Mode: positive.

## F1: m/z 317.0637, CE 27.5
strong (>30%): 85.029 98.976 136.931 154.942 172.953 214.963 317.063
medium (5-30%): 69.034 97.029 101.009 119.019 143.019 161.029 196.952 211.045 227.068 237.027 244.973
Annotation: Fragments with one fitting formula: 97.029 C5H5O2+.

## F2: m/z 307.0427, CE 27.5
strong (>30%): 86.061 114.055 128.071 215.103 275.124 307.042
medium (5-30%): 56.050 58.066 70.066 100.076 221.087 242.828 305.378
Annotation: Fragments with one fitting formula: 128.071 C6H10NO2+, 114.055 C5H8NO2+, 100.076 C5H10NO+, 86.061 C4H8NO+, 70.066 C4H8N+.

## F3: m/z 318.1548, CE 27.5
strong (>30%): 85.029 [C4H5O2+] 121.065 [C8H9O+] 145.050 [C6H9O4+]
medium (5-30%): 57.034 [C3H5O+] 61.029 [C2H5O2+] 69.034 [C4H5O+] 70.015 73.029 [C3H5O2+] 81.034 [C5H5O+] 91.040 [C3H7O3+] 97.029 [C5H5O2+] 109.029 [C6H5O2+] 127.039 [C6H7O3+] 163.039 [C9H7O3+] 187.076 [C12H11O2+] 205.086 [C12H13O3+] 229.085 [C14H13O3+ loss of H11NO4] 247.096 [C14H15O4+ loss of H9NO3]
Annotation: [M+NH4]+ of C14H20O7; a weak lead is Salidroside, OCC1OC(OCCc2ccc(O)cc2)C(O)C(O)C1O or something close to it. Confidence 0.68.
Structure candidates for C14H20O7 [M+NH4]+, most likely first: Salidroside, OCC1OC(OCCc2ccc(O)cc2)C(O)C(O)C1O (68%); OCCc1ccc(OC2OC(CO)C(O)C(O)C2O)cc1 (9%); other (23%)

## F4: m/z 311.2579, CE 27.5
strong (>30%): 55.055 [C4H7+] 69.071 [C5H9+] 81.071 [C6H9+] 83.086 [C6H11+] 95.086 [C7H11+] 97.102 [C7H13+] 311.259 [C19H35O3+ (precursor)]
medium (5-30%): 57.034 [C3H5O+] 57.071 [C4H9+] 67.055 [C5H7+] 71.086 [C5H11+] 93.070 [C7H9+] 97.065 [C6H9O+] 107.086 [C8H11+] 109.102 [C8H13+] 121.101 [C9H13+] 209.117 293.247 [C19H33O2+ loss of H2O]
Annotation: A weak lead: MG 16:1, C19H36O4, [M+H-H2O]+. Confidence 0.51.

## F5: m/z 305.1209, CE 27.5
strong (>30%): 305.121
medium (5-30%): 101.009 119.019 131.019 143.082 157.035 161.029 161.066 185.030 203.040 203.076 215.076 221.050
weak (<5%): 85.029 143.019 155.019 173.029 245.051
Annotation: Fragments with one fitting formula: 143.082 C6H11N2O2+.

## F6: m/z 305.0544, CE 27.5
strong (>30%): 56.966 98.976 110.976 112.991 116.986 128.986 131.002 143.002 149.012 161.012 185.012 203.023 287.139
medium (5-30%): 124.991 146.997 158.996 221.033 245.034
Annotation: Probably not a sample metabolite as such: calcium adduct ion, CaC10H17O8+. Confidence 0.68.

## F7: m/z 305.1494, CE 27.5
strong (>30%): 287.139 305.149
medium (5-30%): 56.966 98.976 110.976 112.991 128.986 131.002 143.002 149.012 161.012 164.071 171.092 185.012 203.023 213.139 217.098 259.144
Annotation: Best ion formula, uncertain: C16H21N2O4+.

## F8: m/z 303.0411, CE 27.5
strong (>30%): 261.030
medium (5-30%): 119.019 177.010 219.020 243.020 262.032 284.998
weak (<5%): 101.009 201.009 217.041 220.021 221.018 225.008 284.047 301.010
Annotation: Losses from the precursor: C2H2O to 261.030, C2H4O2 to 243.020.

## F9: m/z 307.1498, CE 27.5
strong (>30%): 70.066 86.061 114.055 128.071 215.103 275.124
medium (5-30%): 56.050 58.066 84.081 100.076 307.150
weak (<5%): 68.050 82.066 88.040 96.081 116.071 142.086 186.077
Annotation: Losses from the precursor: CH4O to 275.124. Tentative formulas, best first: C12H23N2O7+ 0.51. If right, neutral C12H22N2O7, [M+H]+. If C12H23N2O7+: assigned ions: 275.124 C11H19N2O6+, 215.103 C9H15N2O4+, 142.086 C7H12NO2+, 128.071 C6H10NO2+, 114.055 C5H8NO2+, 100.076 C5H10NO+, 86.061 C4H8NO+, 84.081 C5H10N+, 82.066 C5H8N+, 70.066 C4H8N+, 68.050 C4H6N+, 58.066 C3H8N+, 56.050 C3H6N+.

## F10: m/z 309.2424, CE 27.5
strong (>30%): 67.055 [C5H7+] 69.071 [C5H9+] 79.055 [C6H7+] 81.034 [C5H5O+] 81.071 [C6H9+] 93.070 [C7H9+] 95.050 [C6H7O+] 95.086 [C7H11+] 107.086 [C8H11+] 151.112 [C10H15O+] 277.216 [C18H29O2+ loss of CH4O]
medium (5-30%): 53.040 [C4H5+] 55.055 [C4H7+] 91.055 [C7H7+] 105.070 [C8H9+] 109.102 [C8H13+] 121.102 [C9H13+] 133.101 [C10H13+]
Annotation: A weak lead: FA 18:3;O methyl ester, C19H32O3, [M+H]+. Confidence 0.62.

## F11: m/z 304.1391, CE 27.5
strong (>30%): 69.071 [C5H9+] 85.029 [C4H5O2+] 97.029 [C5H5O2+] 142.086 [C7H12NO2+] 184.097 [C9H14NO3+]
medium (5-30%): 60.045 [C2H6NO+] 69.034 [C4H5O+] 71.086 [C5H11+] 81.034 [C5H5O+] 97.065 [C6H9O+] 109.029 [C6H5O2+] 114.092 [C6H12NO+] 127.039 [C6H7O3+] 145.050 [C6H9O4+] 167.071 [C9H11O3+] 168.074 208.097 [C11H14NO3+ loss of C2H8O4] 250.108 [C13H16NO4+ loss of 3 H2O]
Annotation: Likely formula C13H21NO7 ([M+H]+, ion C13H22NO7+). Confidence 0.81.

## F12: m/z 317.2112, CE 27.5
strong (>30%): 60.045 67.055 [C5H7+] 81.071 [C6H9+] 95.086 [C7H11+] 107.086 [C8H11+] 109.102 [C8H13+] 119.086 [C9H11+] 137.096 [C9H13O+] 151.075 [C9H11O2+] 207.138 [C13H19O2+] 317.211 [C20H29O3+ (precursor)]
medium (5-30%): 91.055 [C7H7+] 93.071 [C7H9+] 95.050 [C6H7O+] 105.070 [C8H9+] 109.065 [C7H9O+] 123.081 [C8H11O+] 189.127 [C13H17O+]
Annotation: Likely formula C20H28O3 ([M+H]+, ion C20H29O3+). Confidence 0.77.
Structure candidates for C20H28O3 [M+H]+, most likely first: hydroxyretinoate, CC(C=CC1=C(C)C(O)CCC1(C)C)=CC=CC(C)=CC(=O)O (18%); CC(C=CC1=C(C)C(=O)C(O)CC1(C)C)=CC=CC(C)=CCO (7%); CC(C=CC=C(C)C=CC(=O)C1(C)CC(O)CC1(C)C)=CC=O (5%); CC(C=CC=C(C)C=CC12OC1(C)CC(O)CC2(C)C)=CC=O (in silico) (3%); other (67%)

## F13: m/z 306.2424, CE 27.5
strong (>30%): 137.060 [C8H9O2+]
medium (5-30%): 67.055 [C5H7+] 69.071 [C5H9+] 81.071 [C6H9+] 93.070 [C7H9+] 95.086 [C7H11+] 109.065 [C7H9O+] 122.037 165.128 [C11H17O+] 289.216 [C19H29O2+ loss of NH3] 306.242 [C19H32NO2+ (precursor)]
weak (<5%): 55.055 79.055 91.055 95.050 [C6H7O+] 107.086 [C8H11+] 109.102 191.143 [C13H19O+]
Annotation: Best ion formula, uncertain: C19H32NO2+. Confidence 0.90.

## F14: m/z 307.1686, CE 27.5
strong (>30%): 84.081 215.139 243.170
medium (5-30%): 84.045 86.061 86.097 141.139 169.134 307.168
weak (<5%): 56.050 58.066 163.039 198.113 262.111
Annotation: Tentative formulas, best first: C13H27N2O4S+ 0.83. If right, neutral C13H26N2O4S, [M+H]+. If C13H27N2O4S+: fragments: 243.170 C12H23N2O3+, 215.139 C10H19N2O3+, 169.134 C9H17N2O+, 141.139 C8H17N2+, 86.097 C5H12N+, 86.061 C4H8NO+, 84.081 C5H10N+, 84.045 C4H6NO+, 58.066 C3H8N+.

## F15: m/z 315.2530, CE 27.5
strong (>30%): 67.055 [C5H7+] 69.071 [C5H9+] 81.071 [C6H9+] 93.071 [C7H9+] 95.086 [C7H11+] 109.102 [C8H13+] 279.232 [C18H31O2+ loss of 2 H2O] 283.097
medium (5-30%): 55.055 [C4H7+] 79.055 [C6H7+] 105.070 [C8H9+] 107.086 [C8H11+] 121.102 [C9H13+] 123.117 [C9H15+] 135.117 [C10H15+] 161.060 223.075 261.221 [C18H29O+ loss of 3 H2O]
Annotation: A weak lead: FA 18:1;O2, C18H34O4, [M+H]+. Confidence 0.53.

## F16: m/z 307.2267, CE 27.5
strong (>30%): 55.055 [C4H7+] 67.055 [C5H7+] 69.071 [C5H9+] 79.055 [C6H7+] 81.071 [C6H9+] 91.055 [C7H7+] 93.071 [C7H9+] 95.086 [C7H11+] 97.065 [C6H9O+] 97.102 [C7H13+] 105.070 [C8H9+] 107.050 [C7H7O+] 107.086 [C8H11+] 125.096 [C8H13O+] 149.096 [C10H13O+] 203.128 275.201 [C18H27O2+ loss of CH4O]
medium (5-30%): 119.086 [C9H11+]
Annotation: A weak lead: FA 18:4;O methyl ester, C19H30O3, [M+H]+. Confidence 0.51.

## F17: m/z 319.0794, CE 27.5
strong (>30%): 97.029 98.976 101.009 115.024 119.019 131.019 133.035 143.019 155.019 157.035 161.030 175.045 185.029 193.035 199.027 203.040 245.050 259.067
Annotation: Fragments with one fitting formula: 97.029 C5H5O2+.

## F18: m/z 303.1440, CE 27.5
strong (>30%): 167.070 [C9H11O3+]
weak (<5%): 121.065 123.044 [C7H7O2+] 137.060 149.060 [C9H9O2+] 181.086 193.086 211.097
Annotation: Likely formula C14H22O7 ([M+H]+, ion C14H23O7+). Confidence 0.85.

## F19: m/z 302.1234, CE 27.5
strong (>30%): 67.055 [C5H7+] 85.029 [C4H5O2+] 95.050 [C6H7O+] 97.029 [C5H5O2+] 112.076 [C6H10NO+] 140.071 [C7H10NO2+] 182.081 [C9H12NO3+]
medium (5-30%): 69.034 [C4H5O+] 69.071 [C5H9+] 69.933 81.034 [C5H5O+] 109.029 [C6H5O2+] 127.039 [C6H7O3+] 154.087 [C8H12NO2+] 206.081 [C11H12NO3+ loss of C2H8O4] 248.092 [C13H14NO4+ loss of 3 H2O]
weak (<5%): 145.050 [C6H9O4+] 302.126 [C13H20NO7+ (precursor)]
Annotation: Likely formula C13H19NO7 ([M+H]+, ion C13H20NO7+). Confidence 0.86.
Structure candidates for C13H19NO7 [M+H]+, most likely first: CCC1=C(C)C(=O)N(C2OC(CO)C(O)C(O)C2O)C1=O (39%); other (61%)

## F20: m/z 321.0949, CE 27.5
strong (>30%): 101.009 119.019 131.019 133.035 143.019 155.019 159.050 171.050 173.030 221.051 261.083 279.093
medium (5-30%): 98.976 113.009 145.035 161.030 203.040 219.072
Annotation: No confident match or formula.

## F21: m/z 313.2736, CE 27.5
strong (>30%): 57.071 [C4H9+] 71.086 [C5H11+] 313.274 [C19H37O3+ (precursor)]
medium (5-30%): 55.055 [C4H7+] 57.034 [C3H5O+] 67.055 [C5H7+] 69.071 [C5H9+] 81.071 [C6H9+] 83.086 [C6H11+] 85.102 [C6H13+] 95.086 [C7H11+] 97.102 [C7H13+] 109.102 [C8H13+] 257.248 [C16H33O2+ loss of C3H4O]
weak (<5%): 89.060 103.076 [C5H11O2+] 123.117 [C9H15+] 239.238 [C16H31O+ loss of C3H6O2]
Annotation: Likely the lipid MG 16:0 (C19H38O4, [M+H-H2O]+). Confidence 0.84.

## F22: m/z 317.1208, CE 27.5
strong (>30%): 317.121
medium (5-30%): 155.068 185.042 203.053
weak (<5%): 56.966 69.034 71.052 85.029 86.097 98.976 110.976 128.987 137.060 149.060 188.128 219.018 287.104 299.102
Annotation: Losses from the precursor: C6H10O5 to 155.068. Fragments with one fitting formula: 86.097 C5H12N+.

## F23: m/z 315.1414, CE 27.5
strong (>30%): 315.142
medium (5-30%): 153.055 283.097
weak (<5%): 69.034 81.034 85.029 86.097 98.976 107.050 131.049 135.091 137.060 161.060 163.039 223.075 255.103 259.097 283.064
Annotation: Fragments with one fitting formula: 107.050 C7H7O+, 86.097 C5H12N+.

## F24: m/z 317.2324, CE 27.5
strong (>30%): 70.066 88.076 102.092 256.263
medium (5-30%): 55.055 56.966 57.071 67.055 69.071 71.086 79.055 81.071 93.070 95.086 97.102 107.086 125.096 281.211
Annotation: Losses from the precursor: 2 H2O to 281.211. Fragments with one fitting formula: 125.096 C8H13O+, 107.086 C8H11+, 102.092 C5H12NO+, 97.102 C7H13+, 95.086 C7H11+, 93.070 C7H9+, 88.076 C4H10NO+, 81.071 C6H9+, 67.055 C5H7+.

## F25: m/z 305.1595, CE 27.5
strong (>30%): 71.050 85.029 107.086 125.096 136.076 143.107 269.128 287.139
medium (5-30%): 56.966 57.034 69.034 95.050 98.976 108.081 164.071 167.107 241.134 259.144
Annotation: Losses from the precursor: C6H10O5 to 143.107, C6H12O6 to 125.096. Fragments with one fitting formula: 143.107 C8H15O2+, 136.076 C8H10NO+, 125.096 C8H13O+, 108.081 C7H10N+, 107.086 C8H11+, 85.029 C4H5O2+.

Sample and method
Species named by the depositors: Ilex latifolia
Mass spectrometer: Q Exactive
Study: Reference metabolome of Ilex latifolia, several tissues, redundant spectra removed
